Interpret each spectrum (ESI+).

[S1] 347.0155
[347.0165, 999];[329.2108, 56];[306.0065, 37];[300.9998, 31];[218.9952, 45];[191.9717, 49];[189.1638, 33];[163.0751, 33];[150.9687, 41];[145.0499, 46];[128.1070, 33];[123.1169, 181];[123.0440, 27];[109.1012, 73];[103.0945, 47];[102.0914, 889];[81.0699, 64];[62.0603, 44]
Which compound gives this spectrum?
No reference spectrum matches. Tentative formulas, best first: C13H17BrClN2O2+ (score 0.08, explains 60%). By mass alone: 145.0499 C6H9O4+, 123.1169 C9H15+, 109.1012 C8H13+, 102.0914 C5H12NO+, 81.0699 C6H9+. Retention 64 s.

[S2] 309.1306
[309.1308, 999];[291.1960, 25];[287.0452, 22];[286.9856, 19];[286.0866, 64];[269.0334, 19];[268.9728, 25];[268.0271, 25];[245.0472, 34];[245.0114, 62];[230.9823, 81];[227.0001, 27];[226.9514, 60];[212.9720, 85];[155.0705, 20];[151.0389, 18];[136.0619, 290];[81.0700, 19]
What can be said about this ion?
Best ion formula, uncertain: C14H22NaO6+. Another ion of the same compound would help confirm this. Retention 60 s.

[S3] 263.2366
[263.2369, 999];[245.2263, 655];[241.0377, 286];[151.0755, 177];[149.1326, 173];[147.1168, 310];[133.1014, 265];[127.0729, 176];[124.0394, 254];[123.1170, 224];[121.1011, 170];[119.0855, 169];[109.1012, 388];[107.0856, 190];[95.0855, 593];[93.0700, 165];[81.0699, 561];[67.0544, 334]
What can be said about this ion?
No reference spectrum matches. No confident formula. Precursor loses H2O to 245.2263. By mass alone: 149.1326 C11H17+, 147.1168 C11H15+, 133.1014 C10H13+, 123.1170 C9H15+, 121.1011 C9H13+, 119.0855 C9H11+, 109.1012 C8H13+, 107.0856 C8H11+, 95.0855 C7H11+, 93.0700 C7H9+, 81.0699 C6H9+, 67.0544 C5H7+. Retention 62 s.

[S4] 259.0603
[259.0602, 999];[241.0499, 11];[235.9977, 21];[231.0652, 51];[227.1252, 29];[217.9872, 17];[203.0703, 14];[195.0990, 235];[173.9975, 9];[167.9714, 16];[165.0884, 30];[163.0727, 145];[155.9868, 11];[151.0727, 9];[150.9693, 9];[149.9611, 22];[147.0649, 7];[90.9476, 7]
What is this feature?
The ion is C14H11O5+. This scan alone may not settle the call. Retention 58 s.

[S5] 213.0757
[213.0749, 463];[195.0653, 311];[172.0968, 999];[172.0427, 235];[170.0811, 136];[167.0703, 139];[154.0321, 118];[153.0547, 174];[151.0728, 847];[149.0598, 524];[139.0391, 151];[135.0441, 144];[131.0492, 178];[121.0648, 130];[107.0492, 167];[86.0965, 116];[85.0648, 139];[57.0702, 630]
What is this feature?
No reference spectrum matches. No confident formula. Precursor loses H2O to 195.0653, CH2O2 to 167.0703, C2H4O2 to 153.0547, CH2O2 + H2O to 149.0598. By mass alone: 153.0547 C8H9O3+, 139.0391 C7H7O3+, 121.0648 C8H9O+, 107.0492 C7H7O+, 85.0648 C5H9O+, 57.0702 C4H9+. Retention 69 s.

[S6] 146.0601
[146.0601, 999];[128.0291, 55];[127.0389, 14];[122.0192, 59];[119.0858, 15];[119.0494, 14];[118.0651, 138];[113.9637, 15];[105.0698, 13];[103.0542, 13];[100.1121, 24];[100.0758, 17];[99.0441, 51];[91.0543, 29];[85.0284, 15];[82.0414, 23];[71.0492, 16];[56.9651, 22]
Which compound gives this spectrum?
The ion is C9H8NO+. Retention 53 s.

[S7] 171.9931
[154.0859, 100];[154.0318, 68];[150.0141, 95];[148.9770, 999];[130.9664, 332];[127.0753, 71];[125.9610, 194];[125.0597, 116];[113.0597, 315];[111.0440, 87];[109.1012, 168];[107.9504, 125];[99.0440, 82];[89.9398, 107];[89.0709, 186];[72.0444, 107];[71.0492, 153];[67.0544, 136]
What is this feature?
Reads as iron adduct ion (FeC4H8N2O2+). This scan alone may not settle the call. Retention 66 s.

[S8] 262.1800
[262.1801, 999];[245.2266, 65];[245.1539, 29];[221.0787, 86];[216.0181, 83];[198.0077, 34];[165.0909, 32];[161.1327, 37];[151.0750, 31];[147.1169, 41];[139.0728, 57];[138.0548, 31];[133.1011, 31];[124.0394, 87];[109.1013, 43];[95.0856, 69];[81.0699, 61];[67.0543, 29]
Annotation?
Best ion formula, uncertain: C16H24NO2+. Retention 63 s.
Peak assignments: 262.1801 precursor; 245.1539 C16H21O2+ (loss of NH3); 165.0909 C10H13O2+ (loss of C6H11N); 161.1327 C12H17+; 151.0750 C9H11O2+; 147.1169 C11H15+; 138.0548 C7H8NO2+; 133.1011 C10H13+; 124.0394 C6H6NO2+; 109.1013 C8H13+; 95.0856 C7H11+; 81.0699 C6H9+; 67.0543 C5H7+

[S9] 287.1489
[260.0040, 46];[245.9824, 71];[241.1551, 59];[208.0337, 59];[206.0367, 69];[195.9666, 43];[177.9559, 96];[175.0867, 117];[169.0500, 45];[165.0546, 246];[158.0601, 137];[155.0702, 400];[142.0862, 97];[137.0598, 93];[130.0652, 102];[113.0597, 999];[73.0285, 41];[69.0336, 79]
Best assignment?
Tentatively C=C(C)C(=O)OCCOCCOCCOC(=O)C(=C)C (C14H22O6, [M+H]+). Retention 54 s.
Peak assignments: 169.0500 C8H9O4+; 155.0702 C8H11O3+; 137.0598 C8H9O2+; 113.0597 C6H9O2+; 73.0285 C3H5O2+; 69.0336 C4H5O+
Possible structures for C14H22O6 [M+H]+ (probability): C=C(C)C(=O)OCCOCCOCCOC(=O)C(=C)C 0.65; none of these 0.35

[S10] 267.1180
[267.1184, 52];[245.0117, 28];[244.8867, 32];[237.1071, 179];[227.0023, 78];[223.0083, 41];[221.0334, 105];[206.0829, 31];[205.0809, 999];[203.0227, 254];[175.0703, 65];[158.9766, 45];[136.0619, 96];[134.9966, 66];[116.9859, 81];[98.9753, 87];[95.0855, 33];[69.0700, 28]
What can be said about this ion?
Likely formula C8H16N6O3 ([M+Na]+, ion C8H16N6NaO3+). This scan alone may not settle the call. Retention 61 s.
Peak assignments: 267.1184 precursor; 237.1071 C7H14N6NaO2+ (loss of CH2O); 205.0809 C6H10N6NaO+ (loss of C2H6O2); 136.0619 C5H6N5+
Possible structures for C8H16N6O3 [M+Na]+ (probability): COCN(COC)c1nc(N)nc(NCO)n1 0.34; COCNc1nc(NCO)nc(NCOC)n1 0.07; COCNc1nc(N)nc(N(CO)COC)n1 0.04; none of these 0.55

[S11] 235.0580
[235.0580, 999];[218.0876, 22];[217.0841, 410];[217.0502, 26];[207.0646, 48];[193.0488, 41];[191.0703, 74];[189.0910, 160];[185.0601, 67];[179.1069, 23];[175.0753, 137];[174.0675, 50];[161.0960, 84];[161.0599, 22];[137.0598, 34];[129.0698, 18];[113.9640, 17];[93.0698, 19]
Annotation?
Best ion formula, uncertain: C10H12NaO5+. Another ion of the same compound would help confirm this. Retention 58 s.

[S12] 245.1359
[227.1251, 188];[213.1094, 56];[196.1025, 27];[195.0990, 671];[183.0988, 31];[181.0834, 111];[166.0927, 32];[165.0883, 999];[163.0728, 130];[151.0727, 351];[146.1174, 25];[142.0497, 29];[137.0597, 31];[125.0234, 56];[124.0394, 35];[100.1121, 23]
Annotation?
Best ion formula, uncertain: C8H17N6O3+. Retention 58 s.
Peak assignments: 227.1251 C8H15N6O2+ (loss of H2O); 213.1094 C7H13N6O2+ (loss of CH4O); 195.0990 C7H11N6O+ (loss of CH6O2); 181.0834 C6H9N6O+ (loss of C2H8O2); 165.0883 C6H9N6+ (loss of C2H8O3); 163.0728 C6H7N6+ (loss of C2H10O3)
Possible structures for C8H16N6O3 [M+H]+ (probability): COCNc1nc(NCO)nc(NCOC)n1 0.30; COCN(COC)c1nc(N)nc(NCO)n1 0.18; none of these 0.52

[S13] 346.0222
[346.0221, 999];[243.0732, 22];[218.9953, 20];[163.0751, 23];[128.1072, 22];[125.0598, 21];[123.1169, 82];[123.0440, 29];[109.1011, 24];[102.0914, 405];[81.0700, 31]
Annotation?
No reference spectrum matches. No confident formula. By mass alone: 128.1072 C7H14NO+, 125.0598 C7H9O2+, 123.1169 C9H15+, 123.0440 C7H7O2+, 109.1011 C8H13+, 102.0914 C5H12NO+, 81.0700 C6H9+. Retention 66 s.

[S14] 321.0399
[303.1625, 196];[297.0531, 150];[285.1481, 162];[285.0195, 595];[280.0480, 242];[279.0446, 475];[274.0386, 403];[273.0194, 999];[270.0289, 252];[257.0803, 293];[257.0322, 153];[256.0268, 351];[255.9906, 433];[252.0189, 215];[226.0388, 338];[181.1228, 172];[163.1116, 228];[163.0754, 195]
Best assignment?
Tentatively NC(=O)c1ccc(C(O)C(CO)NC(=O)C(Cl)Cl)cc1 or a related isomer (C12H14Cl2N2O4, [M+H]+). Retention 63 s.

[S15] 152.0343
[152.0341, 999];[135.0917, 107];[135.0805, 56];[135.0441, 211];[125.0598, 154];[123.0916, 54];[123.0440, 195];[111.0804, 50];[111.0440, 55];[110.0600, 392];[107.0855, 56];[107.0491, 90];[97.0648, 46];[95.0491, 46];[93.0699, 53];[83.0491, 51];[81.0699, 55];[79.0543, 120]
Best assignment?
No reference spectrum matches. No confident formula. Retention 56 s.

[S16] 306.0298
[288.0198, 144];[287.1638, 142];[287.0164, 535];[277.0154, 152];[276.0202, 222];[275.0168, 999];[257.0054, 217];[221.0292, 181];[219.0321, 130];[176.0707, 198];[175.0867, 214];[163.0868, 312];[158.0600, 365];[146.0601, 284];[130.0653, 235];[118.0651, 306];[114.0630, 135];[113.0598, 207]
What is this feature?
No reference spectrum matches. No confident formula. By mass alone: 118.0651 C8H8N+, 113.0598 C6H9O2+. Retention 64 s.

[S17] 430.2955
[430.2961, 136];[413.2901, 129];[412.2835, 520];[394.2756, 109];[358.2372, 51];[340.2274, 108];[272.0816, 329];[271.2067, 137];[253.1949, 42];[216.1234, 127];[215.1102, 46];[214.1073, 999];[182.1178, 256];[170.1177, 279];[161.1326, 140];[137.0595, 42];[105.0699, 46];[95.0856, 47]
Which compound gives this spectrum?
Tentatively CCC(C)c1c(O)c(C(=O)C2C3C(C)CC(C)CC3C=CC2C2(C)OC2C)c(O)n1C (C26H39NO4, [M+H]+). Retention 62 s.
Peak assignments: 430.2961 precursor; 412.2835 C26H38NO3+ (loss of H2O); 358.2372 C22H32NO3+ (loss of C4H8O); 340.2274 C22H30NO2+ (loss of C4H10O2); 271.2067 C19H27O+; 253.1949 C19H25+; 216.1234 C10H18NO4+; 214.1073 C10H16NO4+; 182.1178 C10H16NO2+; 170.1177 C9H16NO2+; 161.1326 C12H17+; 137.0595 C8H9O2+; 105.0699 C8H9+; 95.0856 C7H11+
Possible structures for C26H39NO4 [M+H]+ (probability): CCC(C)c1c(O)c(C(=O)C2C3C(C)CC(C)CC3C=CC2C2(C)OC2C)c(O)n1C 0.54; CC(C)CC1C(=O)C(=C(O)C2C3C(C)CC(C)CC3C=CC2C2(C)OC2C)C(=O)N1C 0.09; CC1=CC2CC(C)CC(C)C2C(C(=O)C2=C(O)C(C(C)C)N(C)C2=O)C1C1(C)OC1C 0.05; Trichobotrysin A, CCC(C)C1C(=O)C(=C(O)C2C3C(C)CCCC3C=C(C)C2C2(C)OC2C)C(=O)N1C 0.04; none of these 0.28

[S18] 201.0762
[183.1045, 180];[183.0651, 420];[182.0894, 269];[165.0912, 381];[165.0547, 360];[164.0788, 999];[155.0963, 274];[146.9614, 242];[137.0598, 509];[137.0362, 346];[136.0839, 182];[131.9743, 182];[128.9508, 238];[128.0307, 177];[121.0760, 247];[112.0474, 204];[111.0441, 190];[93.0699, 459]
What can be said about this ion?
The ion is C9H13O5+. This scan alone may not settle the call. Retention 67 s.

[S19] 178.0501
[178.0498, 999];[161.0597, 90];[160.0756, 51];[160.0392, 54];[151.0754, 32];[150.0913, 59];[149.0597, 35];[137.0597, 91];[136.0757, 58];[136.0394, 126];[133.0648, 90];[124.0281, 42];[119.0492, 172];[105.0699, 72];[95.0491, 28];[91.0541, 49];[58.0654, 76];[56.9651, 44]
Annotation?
The ion is C9H8NO3+. This scan alone may not settle the call. Retention 61 s.

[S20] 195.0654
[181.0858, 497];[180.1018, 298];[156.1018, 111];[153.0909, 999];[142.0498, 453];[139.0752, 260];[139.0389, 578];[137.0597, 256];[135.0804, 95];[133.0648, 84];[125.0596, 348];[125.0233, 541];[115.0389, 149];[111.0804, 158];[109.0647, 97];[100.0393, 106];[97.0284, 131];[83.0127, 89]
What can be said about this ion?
Likely formula C10H10O4 ([M+H]+, ion C10H11O4+). Much of the strong signal is not assigned to this ion. Retention 54 s.

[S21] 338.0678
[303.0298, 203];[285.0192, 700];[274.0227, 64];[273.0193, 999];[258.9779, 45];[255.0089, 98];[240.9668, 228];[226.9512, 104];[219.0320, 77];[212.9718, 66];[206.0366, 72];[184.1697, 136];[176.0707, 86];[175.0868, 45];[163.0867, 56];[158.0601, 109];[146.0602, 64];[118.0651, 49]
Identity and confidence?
Likely formula C12H14Cl2N2O4 ([M+NH4]+, ion C12H18Cl2N3O4+). Likely class: Benzene and substituted derivatives. Retention 68 s.
Peak assignments: 303.0298 C12H13Cl2N2O3+ (loss of H2O + NH3); 285.0192 C12H11Cl2N2O2+ (loss of 2 H2O + NH3); 273.0193 C11H11Cl2N2O2+ (loss of CH7NO2); 255.0089 C11H9Cl2N2O+ (loss of CH9NO3); 219.0320 C11H8ClN2O+; 212.9718 C6H7Cl2O4+; 206.0366 C11H9ClNO+; 176.0707 C10H10NO2+; 175.0868 C10H11N2O+; 163.0867 C9H11N2O+; 158.0601 C10H8NO+; 146.0602 C9H8NO+; 118.0651 C8H8N+
Possible structures for C12H14Cl2N2O4 [M+NH4]+ (probability): NC(=O)c1ccc(C(O)C(CO)NC(=O)C(Cl)Cl)cc1 0.18; O=CNc1ccc(C(O)C(CO)NC(=O)C(Cl)Cl)cc1 (in silico) 0.12; none of these 0.70

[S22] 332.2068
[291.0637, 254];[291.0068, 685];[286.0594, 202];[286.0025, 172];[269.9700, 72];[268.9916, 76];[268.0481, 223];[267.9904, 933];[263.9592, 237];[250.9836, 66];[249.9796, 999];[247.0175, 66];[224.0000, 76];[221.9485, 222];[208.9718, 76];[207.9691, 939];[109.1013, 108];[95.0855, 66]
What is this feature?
The ion is C16H30NO6+. This scan alone may not settle the call. Much of the strong signal is not assigned to this ion. Retention 65 s.

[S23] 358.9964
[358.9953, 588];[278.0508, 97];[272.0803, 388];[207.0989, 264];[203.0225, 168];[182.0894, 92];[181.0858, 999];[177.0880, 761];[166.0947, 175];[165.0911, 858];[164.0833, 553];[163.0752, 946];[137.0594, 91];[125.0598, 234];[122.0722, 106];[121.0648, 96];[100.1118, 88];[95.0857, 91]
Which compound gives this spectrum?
Best ion formula, uncertain: C12H14Cl2KN2O4+. Another ion of the same compound would help confirm this. Retention 65 s.
Peak assignments: 358.9953 precursor; 181.0858 C10H13O3+; 177.0880 C6H13N2O4+; 165.0911 C10H13O2+; 164.0833 C10H12O2+•; 163.0752 C10H11O2+; 137.0594 C8H9O2+; 125.0598 C7H9O2+; 121.0648 C8H9O+; 100.1118 C6H14N+; 95.0857 C7H11+

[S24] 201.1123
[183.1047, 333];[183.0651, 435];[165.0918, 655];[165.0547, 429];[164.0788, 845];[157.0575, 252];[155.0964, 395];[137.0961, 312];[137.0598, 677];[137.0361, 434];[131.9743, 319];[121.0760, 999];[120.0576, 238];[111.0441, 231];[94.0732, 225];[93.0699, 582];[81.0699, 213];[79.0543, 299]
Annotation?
Likely formula C10H16O4 ([M+H]+, ion C10H17O4+). Retention 61 s.

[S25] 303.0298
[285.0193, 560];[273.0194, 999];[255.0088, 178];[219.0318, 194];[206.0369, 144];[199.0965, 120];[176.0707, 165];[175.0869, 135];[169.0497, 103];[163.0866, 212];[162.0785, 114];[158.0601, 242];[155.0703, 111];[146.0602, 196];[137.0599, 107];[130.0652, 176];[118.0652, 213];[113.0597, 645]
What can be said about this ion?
Likely formula C12H12Cl2N2O3 ([M+H]+, ion C12H13Cl2N2O3+). Retention 53 s.
Peak assignments: 285.0193 C12H11Cl2N2O2+ (loss of H2O); 273.0194 C11H11Cl2N2O2+ (loss of CH2O); 255.0088 C11H9Cl2N2O+ (loss of CH4O2); 219.0318 C11H8ClN2O+ (loss of CH5ClO2); 206.0369 C11H9ClNO+ (loss of CH4ClNO2); 176.0707 C10H10NO2+; 175.0869 C10H11N2O+; 163.0866 C9H11N2O+; 162.0785 C9H10N2O+•; 158.0601 C10H8NO+; 155.0703 C8H11O3+; 146.0602 C9H8NO+; 137.0599 C8H9O2+; 130.0652 C9H8N+; 118.0652 C8H8N+; 113.0597 C6H9O2+

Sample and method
Species: Alternaria
Acquired on: Q Exactive
Preparation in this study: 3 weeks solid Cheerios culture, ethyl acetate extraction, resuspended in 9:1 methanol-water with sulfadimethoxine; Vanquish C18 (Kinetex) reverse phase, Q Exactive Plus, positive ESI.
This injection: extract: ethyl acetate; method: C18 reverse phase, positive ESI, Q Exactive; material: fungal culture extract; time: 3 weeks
Dataset: Chemical and Genetic Fungal Diversity
Tags: LCMS, ALTERNARIA
